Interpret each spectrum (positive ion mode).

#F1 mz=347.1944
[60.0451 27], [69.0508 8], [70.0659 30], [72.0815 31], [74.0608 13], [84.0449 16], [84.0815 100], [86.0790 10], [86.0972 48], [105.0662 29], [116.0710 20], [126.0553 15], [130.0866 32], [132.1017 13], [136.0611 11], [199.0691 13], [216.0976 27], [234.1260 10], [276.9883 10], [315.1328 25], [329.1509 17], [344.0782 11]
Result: Low-mass fragments fit 130.0866 C6H12NO2+, 126.0553 C6H8NO2+, 116.0710 C5H10NO2+, 105.0662 C3H9N2O2+, 86.0972 C5H12N+, 84.0815 C5H10N+, 84.0449 C4H6NO+, 74.0608 C3H8NO+, 72.0815 C4H10N+, 70.0659 C4H8N+, 60.0451 C2H6NO+. Often a marker: 86.0972 (leucine or isoleucine immonium), 84.0815 (lysine or pipecolate immonium), 84.0449 (glutamate or glutamine fragment); isomers are possible. Observed at 0.7 min.

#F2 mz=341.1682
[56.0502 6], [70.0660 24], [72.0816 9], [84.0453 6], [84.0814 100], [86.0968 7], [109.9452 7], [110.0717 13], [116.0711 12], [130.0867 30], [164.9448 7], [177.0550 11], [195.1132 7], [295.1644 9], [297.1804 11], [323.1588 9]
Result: Precursor loses CO2 to 297.1804. Low-mass fragments fit 130.0867 C6H12NO2+, 116.0711 C5H10NO2+, 86.0968 C5H12N+, 84.0814 C5H10N+, 72.0816 C4H10N+, 70.0660 C4H8N+, 56.0502 C3H6N+. Often a marker: 84.0814 (lysine or pipecolate immonium), 70.0660 (proline immonium); isomers are possible. Ranked ion formulas (unconfirmed): C14H26N2NaO6+ (75% of fragment height). Observed at 0.7 min.

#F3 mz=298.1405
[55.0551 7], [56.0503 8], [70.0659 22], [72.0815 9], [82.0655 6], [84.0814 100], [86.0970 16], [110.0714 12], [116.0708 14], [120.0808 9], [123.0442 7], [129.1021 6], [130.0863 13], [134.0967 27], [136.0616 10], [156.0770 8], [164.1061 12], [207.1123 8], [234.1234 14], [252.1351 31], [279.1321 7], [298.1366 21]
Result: Precursor loses CH2O2 to 252.1351. Low-mass fragments fit 156.0770 C6H10N3O2+, 134.0967 C9H12N+, 130.0863 C6H12NO2+, 123.0442 C7H7O2+, 120.0808 C8H10N+, 116.0708 C5H10NO2+, 110.0714 C5H8N3+, 86.0970 C5H12N+, 84.0814 C5H10N+, 82.0655 C5H8N+, 72.0815 C4H10N+, 70.0659 C4H8N+, 56.0503 C3H6N+. Often a marker: 86.0970 (leucine or isoleucine immonium), 84.0814 (lysine or pipecolate immonium), 70.0659 (proline immonium); isomers are possible. Ranked ion formulas (unconfirmed): C13H20N3O5+ (84% of fragment height). Observed at 0.7 min.

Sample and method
Sample origin: Rattus norvegicus
Instrument: Q Exactive
Preparation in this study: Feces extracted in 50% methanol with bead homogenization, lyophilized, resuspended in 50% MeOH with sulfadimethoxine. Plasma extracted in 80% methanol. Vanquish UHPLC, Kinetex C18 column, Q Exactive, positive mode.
Sample metadata: treatment: prebiotic diet (GOS and polydextrose); method: C18 reverse phase, positive mode, Q Exactive; extract: methanol-water methanol-water (1:1); material: feces; time: time point 1; latitude and longitude as deposited: 42.06 N, 87.67 W; strain: Sprague Dawley
Dataset: ONR Primary - Stool and Plasma
